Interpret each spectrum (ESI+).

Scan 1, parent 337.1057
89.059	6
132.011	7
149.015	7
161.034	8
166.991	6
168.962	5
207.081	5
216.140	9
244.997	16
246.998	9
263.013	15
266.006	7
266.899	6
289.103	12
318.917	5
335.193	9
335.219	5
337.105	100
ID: Neutral losses: CH4S to 289.103. Fragments with one fitting formula: 89.059 C4H9O2+. Possible markers: 89.059 (polyethylene glycol unit). RT 6.8 min.

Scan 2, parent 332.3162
112.027	3
131.001	3
133.066	3
149.064	3
191.021	2
194.948	2
216.967	2
219.170	2
222.011	2
226.255	2	C15H32N+ (loss of C4H10O3)
239.124	2
241.971	3
241.998	3
259.002	3
262.002	3
268.040	2
270.278	26	C17H36NO+ (loss of C2H6O2)
332.318	100	C19H42NO3+ (precursor)
ID: Tentative composition C19H42NO3+. RT 7.1 min.

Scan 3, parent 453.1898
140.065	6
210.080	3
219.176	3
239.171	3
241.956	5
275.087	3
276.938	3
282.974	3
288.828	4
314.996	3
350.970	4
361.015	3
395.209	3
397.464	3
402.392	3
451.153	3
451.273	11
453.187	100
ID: Tentative composition C24H30NaO7+. Another ion of the same compound would help confirm this. RT 7.2 min.

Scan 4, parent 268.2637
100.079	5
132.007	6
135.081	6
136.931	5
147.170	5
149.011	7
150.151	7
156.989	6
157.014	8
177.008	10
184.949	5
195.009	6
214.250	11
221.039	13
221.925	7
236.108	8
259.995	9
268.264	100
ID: Tentative composition C17H34NO+. Another ion of the same compound would help confirm this. RT 7.2 min.

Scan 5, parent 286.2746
268.264	88	C17H34NO+ (loss of H2O)
269.268	14
286.275	100	C17H36NO2+ (precursor)
ID: C17H36NO2+; most likely C17H35NO2 as [M+H]+. No structure assigned. A better scan would help confirm this. RT 7.2 min.

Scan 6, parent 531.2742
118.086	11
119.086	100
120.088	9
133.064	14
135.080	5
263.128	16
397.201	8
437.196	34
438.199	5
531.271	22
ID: Fragments with one fitting formula: 119.086 C9H11+, 118.086 C5H12NO2+. RT 7.3 min.

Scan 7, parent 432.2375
119.086	100	C9H11+
120.089	19
133.065	10	C9H9O+
135.078	43
149.015	9
180.023	10
190.031	10
232.805	11
233.078	12
271.003	10
273.051	9
279.123	17	C15H19O5+ (loss of C9H15NO)
283.123	10
300.124	11	C17H18NO4+ (loss of C7H16O2)
340.080	10
367.144	10
389.158	10
415.212	64	C24H31O6+ (loss of NH3)
ID: Tentative composition C24H34NO6+. RT 7.4 min.

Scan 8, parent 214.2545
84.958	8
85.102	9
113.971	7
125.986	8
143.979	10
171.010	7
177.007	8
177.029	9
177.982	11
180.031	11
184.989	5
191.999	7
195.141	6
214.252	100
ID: Tentative composition C14H32N+. A better scan would help confirm this. RT 7.5 min.

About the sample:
Species: Mus musculus
Acquired on: maXis
Treatment: saline, no Streptococcus
Material: fetal liver
Title: CalTech murine model autism study 2nd set
